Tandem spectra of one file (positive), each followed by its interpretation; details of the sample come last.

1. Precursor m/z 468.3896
89.059	100
133.086	69
451.362	64	C24H51O7+ (NH3 lost)
177.112	24
71.085	23	C5H11+
283.175	21	C12H27O7+
85.101	19	C6H13+
257.247	14	C16H33O2+
73.064	5	C4H9O+
301.274	5
97.101	5	C7H13+
163.075	4	C10H11O2+
130.086	4
213.221	4	C14H29O+
111.116	4	C8H15+
117.091	4	C6H13O2+
195.122	3
69.070	3
468.388	3	precursor
Call: Ion C24H54NO7+, likely [M+NH4]+ of C24H50O7; structure open. Class: Organooxygen compounds. Estimated probability 0.79. Elutes at 653 s.
Ranked candidates for C24H50O7 [M+NH4]+: 0.38 Hexaethylene glycol monododecyl ether, CCCCCCCCCCCCOCCOCCOCCOCCOCCOCCO; 0.05 CCCCCCCCCCC(C)OCCOCCOCCOCCOCCOCCO (in silico); 0.57 not listed

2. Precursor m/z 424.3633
89.059	100
407.336	53	C22H47O6+ (NH3 lost)
133.086	52
71.085	26	C5H11+
239.149	22	C10H23O6+
85.101	18	C6H13+
177.112	11
257.247	7
73.065	5	C4H9O+
151.096	4
301.274	3
99.117	3
97.101	3
Call: Likely Laureth-5, CCCCCCCCCCCCOCCOCCOCCOCCOCCO or a close isomer (C22H46O6, [M+NH4]+). Class: Organooxygen compounds. Estimated probability 0.81. Elutes at 653 s.
Ranked candidates for C22H46O6 [M+NH4]+: 0.81 Laureth-5, CCCCCCCCCCCCOCCOCCOCCOCCOCCO; 0.19 not listed

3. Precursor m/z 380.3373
89.060	100
363.310	61	C20H43O5+ (NH3 lost)
195.123	42	C8H19O5+
133.086	41
71.085	26	C5H11+
85.101	19	C6H13+
177.112	10
107.070	7	C4H11O3+
257.247	5
151.096	5	C6H15O4+
73.065	4
Call: Likely 3,6,9,12-Tetraoxatetracosan-1-ol, CCCCCCCCCCCCOCCOCCOCCOCCO or a close isomer (C20H42O5, [M+NH4]+). Class: Organooxygen compounds. Estimated probability 0.82. Elutes at 654 s.
Ranked candidates for C20H42O5 [M+NH4]+: 0.82 3,6,9,12-Tetraoxatetracosan-1-ol, CCCCCCCCCCCCOCCOCCOCCOCCO; 0.06 2-[2-[2-[2-(3-methylundecoxy)ethoxy]ethoxy]ethoxy]ethanol, CCCCCCCCC(C)CCOCCOCCOCCOCCO; 0.12 not listed

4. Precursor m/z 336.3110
89.059	100
151.096	57	C6H15O4+
71.085	29	C5H11+
133.086	24
319.285	19	C18H39O4+ (NH3 lost)
85.101	19	C6H13+
69.070	5	C5H9+
107.070	4	C4H11O3+
95.085	4
121.101	4
93.070	3
97.101	3
Call: Likely Triethylene Glycol Monododecyl Ether, CCCCCCCCCCCCOCCOCCOCCO or a close isomer (C18H38O4, [M+NH4]+). Class: Organooxygen compounds. Estimated probability 0.70. Elutes at 655 s.
Ranked candidates for C18H38O4 [M+NH4]+: 0.70 Triethylene Glycol Monododecyl Ether, CCCCCCCCCCCCOCCOCCOCCO; 0.06 2-[2-[2-(10-methylundecoxy)ethoxy]ethoxy]ethanol, CC(C)CCCCCCCCCOCCOCCOCCO; 0.05 2-[2-[2-(3-methylundecoxy)ethoxy]ethoxy]ethanol, CCCCCCCCC(C)CCOCCOCCOCCO; 0.04 2-[2-[2-(9-methylundecoxy)ethoxy]ethoxy]ethanol, CCC(C)CCCCCCCCOCCOCCOCCO; 0.03 2-[2-[2-(5-methylundecoxy)ethoxy]ethoxy]ethanol, CCCCCCC(C)CCCCOCCOCCOCCO; 0.12 not listed

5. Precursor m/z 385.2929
321.242	100
109.101	81	C8H13+
95.085	80	C7H11+
81.070	79	C6H9+
307.263	64	C20H35O2+ (H7NaO3 lost)
385.293	61	precursor
303.232	50
83.085	39	C6H11+
107.085	36	C8H11+
121.101	35	C9H13+
135.117	35	C10H15+
97.101	32	C7H13+
123.117	28	C9H15+
69.070	28	C5H9+
293.247	27	C19H33O2+ (CH9NaO3 lost)
275.236	27	C19H31O+
125.096	24	C8H13O+
145.101	24	C11H13+
147.117	23	C11H15+
67.054	21	C5H7+
119.085	21	C9H11+
137.132	21	C10H17+
133.101	19	C10H13+
353.211	19
85.064	18	C5H9O+
165.127	18	C11H17O+
99.080	17	C6H11O+
93.070	17	C7H9+
Call: The ion is C20H42NaO5+. Class: Organooxygen compounds. This ion alone may not settle the call. Estimated probability 0.98. Elutes at 656 s.

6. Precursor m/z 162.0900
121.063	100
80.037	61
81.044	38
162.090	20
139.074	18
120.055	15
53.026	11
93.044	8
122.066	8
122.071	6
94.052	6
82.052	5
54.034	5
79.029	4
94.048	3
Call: Low-mass fragments fit 122.071 C6H8N3+, 120.055 C6H6N3+, 93.044 C5H5N2+, 54.034 C3H4N+. Elutes at 661 s.

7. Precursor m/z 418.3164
189.112	100	C9H17O4+
203.127	86	C10H19O4+
259.190	48	C14H27O4+
125.096	47	C8H13O+
245.174	39	C13H25O4+
83.085	36	C6H11+
111.080	33	C7H11O+
387.274	30	C21H39O6+ (CH5N lost)
97.101	29	C7H13+
157.086	23	C8H13O3+
277.216	22
149.132	21	C11H17+
163.148	21	C12H19+
139.075	21	C8H11O2+
231.159	20	C12H23O4+
107.085	18	C8H11+
181.158	18	C12H21O+
305.211	18	C19H29O3+
143.106	16	C8H15O2+
217.143	15	C11H21O4+
175.096	15	C8H15O4+
157.122	14	C9H17O2+
153.091	14	C9H13O2+
167.143	13	C11H19O+
337.238	12	C20H33O4+ (C2H11NO2 lost)
121.101	12	C9H13+
139.111	12	C9H15O+
69.070	11	C5H9+
Call: Ion C22H44NO6+, likely [M+NH4]+ of C22H40O6; structure open. Class: Fatty Acyls. Estimated probability 0.87. Elutes at 663 s.

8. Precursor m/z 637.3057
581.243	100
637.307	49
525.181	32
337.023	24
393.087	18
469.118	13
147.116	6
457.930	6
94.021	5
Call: Formula candidates: C29H49O15+ 0.57. Top candidate: [M+H]+ of C29H48O15. Under C29H49O15+: assigned ions: 581.243 C25H41O15+, 525.181 C21H33O15+, 469.118 C17H25O15+, 393.087 C11H21O15+, 337.023 C7H13O15+, 147.116 C11H15+. Elutes at 663 s.

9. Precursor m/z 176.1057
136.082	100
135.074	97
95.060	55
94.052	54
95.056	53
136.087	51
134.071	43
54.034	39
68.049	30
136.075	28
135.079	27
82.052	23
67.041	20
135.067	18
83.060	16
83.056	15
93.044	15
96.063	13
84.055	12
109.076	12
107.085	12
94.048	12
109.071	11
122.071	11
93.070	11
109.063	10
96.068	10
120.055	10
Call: Low-mass fragments fit 136.087 C7H10N3+, 134.071 C7H8N3+, 122.071 C6H8N3+, 120.055 C6H6N3+, 109.076 C6H9N2+, 107.085 C8H11+, 93.070 C7H9+, 68.049 C4H6N+, 54.034 C3H4N+. Elutes at 668 s.

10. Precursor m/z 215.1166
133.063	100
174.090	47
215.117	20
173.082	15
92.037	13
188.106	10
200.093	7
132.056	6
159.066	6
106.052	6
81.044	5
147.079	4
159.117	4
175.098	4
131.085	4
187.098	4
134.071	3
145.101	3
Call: Precursor loses HCN to 188.106. Low-mass fragments fit 173.082 C9H9N4+, 159.066 C8H7N4+. Elutes at 671 s.

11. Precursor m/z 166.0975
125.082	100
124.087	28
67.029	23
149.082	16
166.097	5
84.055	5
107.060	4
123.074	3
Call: Ion formula probably C8H12N3O+. This spectrum alone may not be enough to confirm it. Some main peaks are unassigned, so the spectrum may be mixed. Elutes at 675 s.

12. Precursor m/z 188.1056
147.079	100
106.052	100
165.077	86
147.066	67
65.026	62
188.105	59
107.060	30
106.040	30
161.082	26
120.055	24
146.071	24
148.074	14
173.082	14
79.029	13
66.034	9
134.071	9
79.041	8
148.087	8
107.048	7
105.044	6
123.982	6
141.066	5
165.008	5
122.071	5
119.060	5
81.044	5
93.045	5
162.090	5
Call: Low-mass fragments fit 173.082 C9H9N4+, 161.082 C8H9N4+, 148.087 C8H10N3+, 147.066 C7H7N4+, 146.071 C8H8N3+, 134.071 C7H8N3+, 122.071 C6H8N3+, 120.055 C6H6N3+, 66.034 C4H4N+. Elutes at 677 s.

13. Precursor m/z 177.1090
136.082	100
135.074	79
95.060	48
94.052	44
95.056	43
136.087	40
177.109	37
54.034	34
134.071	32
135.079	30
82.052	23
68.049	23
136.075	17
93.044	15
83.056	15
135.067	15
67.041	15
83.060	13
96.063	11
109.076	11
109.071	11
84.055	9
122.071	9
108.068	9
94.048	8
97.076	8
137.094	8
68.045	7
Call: Low-mass fragments fit 109.076 C6H9N2+, 97.076 C5H9N2+, 95.060 C5H7N2+, 84.055 C3H6N3+, 83.060 C4H7N2+, 68.049 C4H6N+, 54.034 C3H4N+. Elutes at 681 s.

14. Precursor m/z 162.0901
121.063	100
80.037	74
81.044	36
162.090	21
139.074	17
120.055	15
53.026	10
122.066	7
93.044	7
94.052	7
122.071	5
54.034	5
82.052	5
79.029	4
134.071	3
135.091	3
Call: Low-mass fragments fit 122.071 C6H8N3+, 120.055 C6H6N3+, 93.044 C5H5N2+, 54.034 C3H4N+. Elutes at 683 s.

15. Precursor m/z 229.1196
106.040	100	C5H4N3+
147.066	88	C7H7N4+ (C4H6N2 lost)
188.105	68	C10H12N4+•
229.120	40	precursor
187.097	36	C10H11N4+ (CH2N2 lost)
188.093	33	C9H10N5+ (C2H3N lost)
147.079	22	C8H9N3+•
65.026	10
165.089	9
206.103	7
122.071	7	C6H8N3+
173.082	6	C9H9N4+ (C2H4N2 lost)
161.082	6	C8H9N4+ (C3H4N2 lost)
169.101	6
120.055	5	C6H6N3+
54.034	5	C3H4N+
81.070	5	C6H9+
202.108	5	C10H12N5+ (HCN lost)
212.093	4	C11H10N5+ (NH3 lost)
148.087	4	C8H10N3+ (C3H3N3 lost)
173.096	4
124.063	4
133.101	4
81.044	4	C4H5N2+
171.067	4	C9H7N4+ (C2H6N2 lost)
67.029	4	C3H3N2+
201.127	4
211.148	4
Call: Ion formula probably C11H13N6+. Estimated probability 0.57. Elutes at 685 s.

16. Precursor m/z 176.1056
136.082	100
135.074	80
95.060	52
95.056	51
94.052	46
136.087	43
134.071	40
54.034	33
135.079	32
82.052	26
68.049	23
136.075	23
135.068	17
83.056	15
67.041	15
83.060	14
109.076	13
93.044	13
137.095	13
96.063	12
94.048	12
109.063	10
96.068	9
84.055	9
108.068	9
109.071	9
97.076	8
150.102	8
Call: Low-mass fragments fit 136.087 C7H10N3+, 134.071 C7H8N3+, 109.076 C6H9N2+, 68.049 C4H6N+, 54.034 C3H4N+. Elutes at 691 s.

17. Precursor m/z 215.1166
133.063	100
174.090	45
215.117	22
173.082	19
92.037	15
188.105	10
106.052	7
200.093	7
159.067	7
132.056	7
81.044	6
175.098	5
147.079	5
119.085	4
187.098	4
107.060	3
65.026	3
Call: Low-mass fragments fit 173.082 C9H9N4+, 159.067 C8H7N4+, 81.044 C4H5N2+. Elutes at 691 s.

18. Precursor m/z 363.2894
331.263	100	C22H35O2+ (CH4O lost)
303.268	19	C21H35O+ (C2H4O2 lost)
363.289	16	precursor
191.142	6	C13H19O+
90.976	6
95.085	5	C7H11+
149.096	4
81.069	4
109.101	4
135.116	4
69.069	4
135.080	4
121.101	4
133.101	4
175.148	3
119.085	3
107.085	3
163.111	3
179.143	3
Call: Ion C23H39O3+, likely [M+H]+ of C23H38O3; structure open. Estimated probability 0.89. Elutes at 692 s.

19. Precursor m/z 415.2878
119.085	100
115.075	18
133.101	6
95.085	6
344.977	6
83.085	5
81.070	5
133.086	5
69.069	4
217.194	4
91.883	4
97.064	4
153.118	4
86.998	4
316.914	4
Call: Formula candidates: C23H43O4S+ 0.76; C26H40ClN2+ 0.10. Top candidate: [M+H]+ of C23H42O4S. Under C23H43O4S+: peaks explained: 217.194 C16H25+, 133.101 C10H13+, 119.085 C9H11+, 115.075 C6H11O2+, 95.085 C7H11+, 83.085 C6H11+, 81.070 C6H9+, 69.069 C5H9+. Elutes at 697 s.

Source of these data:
Acquired on: Orbitrap Fusion Lumos
Material: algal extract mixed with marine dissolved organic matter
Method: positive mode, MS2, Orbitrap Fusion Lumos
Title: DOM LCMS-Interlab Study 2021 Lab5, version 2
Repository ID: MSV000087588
